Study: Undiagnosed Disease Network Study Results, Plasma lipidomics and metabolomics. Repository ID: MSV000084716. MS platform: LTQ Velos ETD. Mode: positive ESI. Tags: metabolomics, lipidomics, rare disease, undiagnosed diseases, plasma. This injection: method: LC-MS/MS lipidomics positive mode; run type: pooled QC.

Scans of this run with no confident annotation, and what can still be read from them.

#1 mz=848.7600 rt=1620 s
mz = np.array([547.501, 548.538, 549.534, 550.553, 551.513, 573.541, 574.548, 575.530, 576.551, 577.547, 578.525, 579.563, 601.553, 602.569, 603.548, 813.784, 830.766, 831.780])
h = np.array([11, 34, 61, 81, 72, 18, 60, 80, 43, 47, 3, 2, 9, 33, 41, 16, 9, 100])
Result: Tentative composition C53H100NO6+. The selected precursor is its M+2 isotope peak.

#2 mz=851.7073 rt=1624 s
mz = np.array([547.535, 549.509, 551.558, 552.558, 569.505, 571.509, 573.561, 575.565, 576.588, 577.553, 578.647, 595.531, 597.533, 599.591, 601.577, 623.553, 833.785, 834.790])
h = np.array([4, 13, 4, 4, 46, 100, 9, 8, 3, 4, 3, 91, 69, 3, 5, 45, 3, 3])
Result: Ion C53H96NaO6+, likely [M+Na]+ of C53H96O6; structure open. Class: Glycerolipids. This scan alone may not settle the call. (p = 0.86).
Fragment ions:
595.531 = C37H71O5+
601.577 = C37H77O5+

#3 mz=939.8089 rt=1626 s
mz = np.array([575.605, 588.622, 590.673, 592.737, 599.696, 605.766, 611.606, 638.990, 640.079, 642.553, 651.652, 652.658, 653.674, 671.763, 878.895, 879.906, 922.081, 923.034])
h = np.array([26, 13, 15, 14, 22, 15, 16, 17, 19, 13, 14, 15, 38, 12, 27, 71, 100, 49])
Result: Tentative composition C59H107N2O6+. This ion alone may not settle the call.

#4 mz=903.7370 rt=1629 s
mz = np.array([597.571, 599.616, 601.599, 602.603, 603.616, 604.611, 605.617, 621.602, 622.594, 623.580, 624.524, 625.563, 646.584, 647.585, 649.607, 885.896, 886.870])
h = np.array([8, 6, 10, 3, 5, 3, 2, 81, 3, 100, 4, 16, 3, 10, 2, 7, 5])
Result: Ion formula C57H100NaO6+; adduct and structure open. This scan alone may not settle the call.

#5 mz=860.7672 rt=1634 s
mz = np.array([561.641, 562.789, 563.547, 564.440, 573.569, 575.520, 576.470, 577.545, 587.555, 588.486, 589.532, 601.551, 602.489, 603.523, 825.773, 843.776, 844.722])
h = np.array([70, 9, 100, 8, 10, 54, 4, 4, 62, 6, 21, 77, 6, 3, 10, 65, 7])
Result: Tentative composition C54H102NO6+.

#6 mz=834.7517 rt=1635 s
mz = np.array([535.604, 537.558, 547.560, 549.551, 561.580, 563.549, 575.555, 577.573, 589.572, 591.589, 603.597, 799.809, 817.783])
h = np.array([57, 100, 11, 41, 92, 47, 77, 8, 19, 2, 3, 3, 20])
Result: Tentative composition C52H100NO6+.

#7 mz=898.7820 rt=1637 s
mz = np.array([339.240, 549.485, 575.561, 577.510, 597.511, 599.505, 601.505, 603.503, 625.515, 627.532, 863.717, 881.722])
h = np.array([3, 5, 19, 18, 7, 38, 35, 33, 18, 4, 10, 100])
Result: Tentative composition C57H104NO6+.

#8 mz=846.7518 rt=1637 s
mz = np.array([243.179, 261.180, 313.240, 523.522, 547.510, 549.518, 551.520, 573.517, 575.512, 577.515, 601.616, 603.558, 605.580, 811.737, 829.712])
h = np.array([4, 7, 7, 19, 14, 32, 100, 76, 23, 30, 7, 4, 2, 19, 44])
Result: Tentative composition C53H100NO6+.

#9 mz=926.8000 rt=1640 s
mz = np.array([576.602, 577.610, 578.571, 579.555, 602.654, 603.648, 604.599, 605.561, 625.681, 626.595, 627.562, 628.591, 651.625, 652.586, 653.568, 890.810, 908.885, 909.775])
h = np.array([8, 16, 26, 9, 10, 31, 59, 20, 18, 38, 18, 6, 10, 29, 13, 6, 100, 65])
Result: Tentative composition C59H106NO6+. The selected precursor is its M+2 isotope peak.

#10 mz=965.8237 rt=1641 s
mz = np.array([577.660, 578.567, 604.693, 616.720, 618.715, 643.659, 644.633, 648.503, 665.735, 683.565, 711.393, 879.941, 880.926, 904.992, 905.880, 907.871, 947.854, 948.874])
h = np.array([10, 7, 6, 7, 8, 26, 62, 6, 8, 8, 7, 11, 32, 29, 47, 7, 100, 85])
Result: Tentative composition C61H109N2O6+. This ion alone may not settle the call. Much of the strong signal is not assigned to this ion.

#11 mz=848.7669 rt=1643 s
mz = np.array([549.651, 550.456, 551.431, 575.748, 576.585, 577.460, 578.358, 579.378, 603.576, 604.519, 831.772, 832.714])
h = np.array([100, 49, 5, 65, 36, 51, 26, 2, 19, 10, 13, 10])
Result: Tentative composition C53H102NO6+. This scan alone may not settle the call.

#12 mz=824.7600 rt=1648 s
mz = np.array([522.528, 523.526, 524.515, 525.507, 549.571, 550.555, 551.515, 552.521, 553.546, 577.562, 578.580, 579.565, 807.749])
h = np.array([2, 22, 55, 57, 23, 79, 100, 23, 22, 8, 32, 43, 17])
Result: Tentative composition C51H100NO6+. The selected precursor is its M+2 isotope peak.

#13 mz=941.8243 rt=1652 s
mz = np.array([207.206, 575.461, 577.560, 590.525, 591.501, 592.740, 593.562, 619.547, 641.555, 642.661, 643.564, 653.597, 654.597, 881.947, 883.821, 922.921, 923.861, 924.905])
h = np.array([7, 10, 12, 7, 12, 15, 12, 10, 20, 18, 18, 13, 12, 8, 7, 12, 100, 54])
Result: Ion formula C59H109N2O6+; adduct and structure open. This ion alone may not settle the call.

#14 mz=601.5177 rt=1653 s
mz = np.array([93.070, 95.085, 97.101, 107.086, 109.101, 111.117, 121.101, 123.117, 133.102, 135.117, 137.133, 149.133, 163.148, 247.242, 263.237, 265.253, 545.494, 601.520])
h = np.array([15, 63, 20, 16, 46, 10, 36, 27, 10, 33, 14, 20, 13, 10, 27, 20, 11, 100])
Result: Ion C39H69O4+, likely [M+H-H2O]+ of C39H70O5; structure open. (p = 0.85).
Fragment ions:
93.070 = C7H9+
95.085 = C7H11+
97.101 = C7H13+
107.086 = C8H11+
109.101 = C8H13+
111.117 = C8H15+
121.101 = C9H13+
123.117 = C9H15+
133.102 = C10H13+
135.117 = C10H15+
137.133 = C10H17+
149.133 = C11H17+
163.148 = C12H19+
247.242 = C18H31+
263.237 = C18H31O+
265.253 = C18H33O+
545.494 = C36H65O3+ (loss of C3H4O)
601.520 = C39H69O4+ precursor

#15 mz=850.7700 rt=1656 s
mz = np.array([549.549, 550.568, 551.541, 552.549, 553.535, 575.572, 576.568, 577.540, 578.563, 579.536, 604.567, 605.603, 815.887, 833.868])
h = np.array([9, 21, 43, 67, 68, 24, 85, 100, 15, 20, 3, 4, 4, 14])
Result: Tentative composition C53H102NO6+. The selected precursor is its M+2 isotope peak.

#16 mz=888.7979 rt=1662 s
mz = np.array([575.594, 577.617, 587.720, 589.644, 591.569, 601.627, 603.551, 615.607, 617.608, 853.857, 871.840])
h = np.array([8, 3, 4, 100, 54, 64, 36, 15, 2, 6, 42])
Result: Tentative composition C56H106NO6+. This scan alone may not settle the call.

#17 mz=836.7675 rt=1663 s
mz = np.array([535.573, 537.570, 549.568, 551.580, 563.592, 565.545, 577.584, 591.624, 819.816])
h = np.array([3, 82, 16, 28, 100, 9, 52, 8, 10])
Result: Tentative composition C52H102NO6+. This scan alone may not settle the call.

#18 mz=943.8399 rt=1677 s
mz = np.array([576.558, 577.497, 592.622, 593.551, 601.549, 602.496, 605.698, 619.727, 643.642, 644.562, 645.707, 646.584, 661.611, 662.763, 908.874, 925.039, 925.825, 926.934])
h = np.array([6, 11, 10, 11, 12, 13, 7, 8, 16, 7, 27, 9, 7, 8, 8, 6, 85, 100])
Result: Tentative composition C59H111N2O6+. This ion alone may not settle the call.

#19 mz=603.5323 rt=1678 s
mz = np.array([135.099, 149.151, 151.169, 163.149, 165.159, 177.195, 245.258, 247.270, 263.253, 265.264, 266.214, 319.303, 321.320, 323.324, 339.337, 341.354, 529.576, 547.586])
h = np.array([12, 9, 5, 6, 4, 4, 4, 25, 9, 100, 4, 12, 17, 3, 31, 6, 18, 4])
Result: Tentative composition C39H71O4+. Much of the strong signal is not assigned to this ion.

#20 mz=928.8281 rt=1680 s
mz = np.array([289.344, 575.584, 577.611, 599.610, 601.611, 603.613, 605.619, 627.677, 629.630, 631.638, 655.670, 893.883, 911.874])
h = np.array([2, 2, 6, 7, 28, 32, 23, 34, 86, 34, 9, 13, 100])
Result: Ion formula C59H110NO6+; adduct and structure open. This scan alone may not settle the call.

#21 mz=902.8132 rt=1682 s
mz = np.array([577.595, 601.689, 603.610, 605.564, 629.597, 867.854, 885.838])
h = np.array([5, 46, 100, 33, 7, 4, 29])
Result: Ion C57H108NO6+, likely [M+NH4]+ of C57H104O6; structure open.

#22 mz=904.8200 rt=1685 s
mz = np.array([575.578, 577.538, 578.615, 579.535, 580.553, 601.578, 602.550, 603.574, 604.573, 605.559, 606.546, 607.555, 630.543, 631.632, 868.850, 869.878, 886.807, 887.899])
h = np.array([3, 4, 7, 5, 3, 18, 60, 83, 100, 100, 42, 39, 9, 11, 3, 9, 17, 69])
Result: Tentative composition C57H108NO6+. The selected precursor is its M+2 isotope peak.

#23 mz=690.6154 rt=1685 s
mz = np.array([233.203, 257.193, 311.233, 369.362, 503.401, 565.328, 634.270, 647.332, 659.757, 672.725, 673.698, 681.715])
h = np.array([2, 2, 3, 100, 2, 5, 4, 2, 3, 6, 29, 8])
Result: Tentative composition C47H80NO2+. This scan alone may not settle the call. (p = 0.70)

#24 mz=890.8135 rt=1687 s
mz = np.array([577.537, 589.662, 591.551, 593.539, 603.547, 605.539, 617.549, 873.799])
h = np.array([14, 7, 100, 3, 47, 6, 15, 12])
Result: Tentative composition C56H108NO6+.

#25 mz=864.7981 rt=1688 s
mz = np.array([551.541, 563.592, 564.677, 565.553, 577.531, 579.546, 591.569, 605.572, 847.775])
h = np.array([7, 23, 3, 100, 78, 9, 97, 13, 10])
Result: Tentative composition C54H106NO6+.
Fragment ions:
551.541 = C36H71O3+
565.553 = C37H73O3+
591.569 = C39H75O3+
847.775 = C54H103O6+ (loss of NH3)
